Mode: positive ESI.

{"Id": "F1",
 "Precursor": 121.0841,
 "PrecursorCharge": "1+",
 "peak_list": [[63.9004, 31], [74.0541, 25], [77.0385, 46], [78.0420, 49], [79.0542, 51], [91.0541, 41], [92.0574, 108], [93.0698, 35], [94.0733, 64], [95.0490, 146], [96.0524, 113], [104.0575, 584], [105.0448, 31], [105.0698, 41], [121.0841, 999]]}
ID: Mass differences fit NH3 to 104.0575, HCN to 94.0733. Formula: undetermined. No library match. tR 5.5 min. CE 35.

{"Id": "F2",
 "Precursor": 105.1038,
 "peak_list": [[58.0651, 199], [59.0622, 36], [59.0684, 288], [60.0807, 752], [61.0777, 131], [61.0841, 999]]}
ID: Fragments with one fitting formula: 60.0807 C3H10N+, 58.0651 C3H8N+. Formula: undetermined. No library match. The spectrum may be mixed. tR 5.6 min. CE 35.

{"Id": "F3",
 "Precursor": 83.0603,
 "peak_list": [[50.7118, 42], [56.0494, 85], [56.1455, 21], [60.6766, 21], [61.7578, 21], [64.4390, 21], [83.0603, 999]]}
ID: Ion formula C4H7N2+; adduct and structure open. A better scan would help confirm this. tR 5.6 min. CE 35.

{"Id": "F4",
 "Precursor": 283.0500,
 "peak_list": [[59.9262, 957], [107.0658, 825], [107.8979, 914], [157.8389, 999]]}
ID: Reads as inorganic or metal-containing ion. Confidence 0.65. tR 5.6 min. CE 35.

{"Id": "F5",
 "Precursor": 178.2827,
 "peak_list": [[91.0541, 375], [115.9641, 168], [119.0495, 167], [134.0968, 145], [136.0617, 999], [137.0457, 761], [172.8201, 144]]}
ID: Formula: undetermined. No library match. The spectrum may be mixed. tR 5.6 min. CE 35.

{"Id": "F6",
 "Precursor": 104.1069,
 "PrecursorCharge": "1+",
 "peak_list": [[58.0651, 92, "C3H8N+ dimethyliminium"], [59.0729, 21], [60.0808, 323, "C3H10N+ protonated trimethylamine"], [104.1070, 999, "C5H14NO+ precursor"]]}
ID: Likely Choline, C[N+](C)(C)CCO (C5H14NO, [M]+). Likely class: Organonitrogen compounds. Confidence 0.72. tR 5.6 min. CE 35.
Structure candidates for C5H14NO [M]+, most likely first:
- Choline, C[N+](C)(C)CCO 72%
- other 28%

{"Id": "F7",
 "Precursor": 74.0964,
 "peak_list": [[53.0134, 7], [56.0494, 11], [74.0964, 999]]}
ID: Tentative composition C4H12N+. A better scan would help confirm this. tR 5.6 min. CE 35.

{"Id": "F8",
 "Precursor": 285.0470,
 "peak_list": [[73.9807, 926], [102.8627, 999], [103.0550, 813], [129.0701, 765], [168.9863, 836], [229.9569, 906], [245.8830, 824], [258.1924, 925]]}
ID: Reads as inorganic or metal-containing ion. Confidence 0.65. tR 5.6 min. CE 35.

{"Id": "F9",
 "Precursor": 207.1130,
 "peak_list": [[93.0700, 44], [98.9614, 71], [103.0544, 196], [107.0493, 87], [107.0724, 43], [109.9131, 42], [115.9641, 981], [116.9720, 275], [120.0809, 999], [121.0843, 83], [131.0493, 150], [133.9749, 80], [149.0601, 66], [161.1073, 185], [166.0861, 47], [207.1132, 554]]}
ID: Mass differences fit CH2O2 to 161.1073. Fragments with one fitting formula: 161.1073 C10H13N2+, 120.0809 C8H10N+, 107.0493 C7H7O+, 103.0544 C8H7+. Formula: undetermined. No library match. tR 5.6 min. CE 35.

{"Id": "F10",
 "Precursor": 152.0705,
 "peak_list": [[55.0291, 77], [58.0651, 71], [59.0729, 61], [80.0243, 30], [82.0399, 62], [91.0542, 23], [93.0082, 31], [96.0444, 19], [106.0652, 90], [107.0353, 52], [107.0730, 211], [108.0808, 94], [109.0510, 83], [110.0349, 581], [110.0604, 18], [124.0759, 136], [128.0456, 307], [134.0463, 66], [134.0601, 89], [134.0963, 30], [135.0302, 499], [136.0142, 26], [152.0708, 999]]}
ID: C8H10NO2+; most likely C8H9NO2 as [M+H]+. No structure assigned. The spectrum may be mixed. tR 5.6 min. CE 35.

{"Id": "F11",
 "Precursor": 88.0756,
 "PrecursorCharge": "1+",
 "peak_list": [[59.0493, 49, "C3H7O+"], [70.0651, 290, "C4H8N+"], [88.0758, 999, "C4H10NO+ precursor"]]}
ID: Ion formula C4H10NO+; adduct and structure open. A better scan would help confirm this. Confidence 0.97. tR 5.6 min. CE 35.
Structure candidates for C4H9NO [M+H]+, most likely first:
- 1,2-dimethylaziridin-2-ol, CN1CC1(C)O 11%
- 2-(1-Aziridinyl)ethanol, OCCN1CC1 9%
- (1-methylaziridin-2-yl)methanol, CN1CC1CO 7%
- other 73%

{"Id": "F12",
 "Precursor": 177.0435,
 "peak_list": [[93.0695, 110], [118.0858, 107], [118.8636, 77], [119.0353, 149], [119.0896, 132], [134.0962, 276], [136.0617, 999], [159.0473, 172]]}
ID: Formula: undetermined. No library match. tR 5.6 min. CE 35.

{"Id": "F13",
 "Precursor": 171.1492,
 "peak_list": [[55.0542, 371, "C4H7+"], [70.0651, 80, "C4H8N+"], [72.0443, 853, "C3H6NO+"], [83.0853, 281, "C6H11+"], [84.0444, 109, "C4H6NO+"], [89.0708, 661, "C3H9N2O+"], [91.9669, 76], [93.9597, 74], [111.0916, 111, "C6H11N2+"], [112.0949, 117], [171.1493, 999, "C9H19N2O+ precursor"]]}
ID: C9H19N2O+; most likely C9H18N2O as [M+H]+. No structure assigned. Confidence 0.89. tR 5.6 min. CE 35.
Structure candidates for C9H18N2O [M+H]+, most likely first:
- 3-Cyclohexyl-1,1-dimethylurea, CN(C)C(=O)NC1CCCCC1 14%
- other 86%

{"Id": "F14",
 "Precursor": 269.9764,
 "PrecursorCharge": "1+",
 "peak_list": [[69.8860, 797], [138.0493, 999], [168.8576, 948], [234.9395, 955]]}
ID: Reads as inorganic or metal-containing ion. Confidence 0.65. tR 5.7 min. CE 35.

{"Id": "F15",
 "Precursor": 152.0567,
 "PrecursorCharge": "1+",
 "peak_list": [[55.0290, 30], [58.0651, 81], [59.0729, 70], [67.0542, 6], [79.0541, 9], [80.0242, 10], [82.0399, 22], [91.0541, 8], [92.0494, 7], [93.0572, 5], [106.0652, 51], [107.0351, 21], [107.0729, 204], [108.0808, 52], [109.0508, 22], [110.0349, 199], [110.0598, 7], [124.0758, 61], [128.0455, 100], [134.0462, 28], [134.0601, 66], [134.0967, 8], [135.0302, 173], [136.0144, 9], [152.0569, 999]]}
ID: Ion formula C5H6N5O+; adduct and structure open. tR 5.7 min. CE 35.

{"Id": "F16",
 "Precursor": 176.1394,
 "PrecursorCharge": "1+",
 "peak_list": [[58.0651, 42, "C3H8N+"], [59.0729, 42], [118.0863, 999, "C5H12NO2+"]]}
ID: Tentative composition C7H18N3O2+. Confidence 0.84. tR 5.7 min. CE 35.

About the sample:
Source: Homo sapiens
Mass spectrometer: Thermo Orbitrap Fusion Lumos Tribrid
Sample metadata: clinical group: leukemia; material: pre-infusion CD19 CAR-T cells; method: HILIC positive mode; sample source: CAR-T cells; outcome: Long term responders
Dataset: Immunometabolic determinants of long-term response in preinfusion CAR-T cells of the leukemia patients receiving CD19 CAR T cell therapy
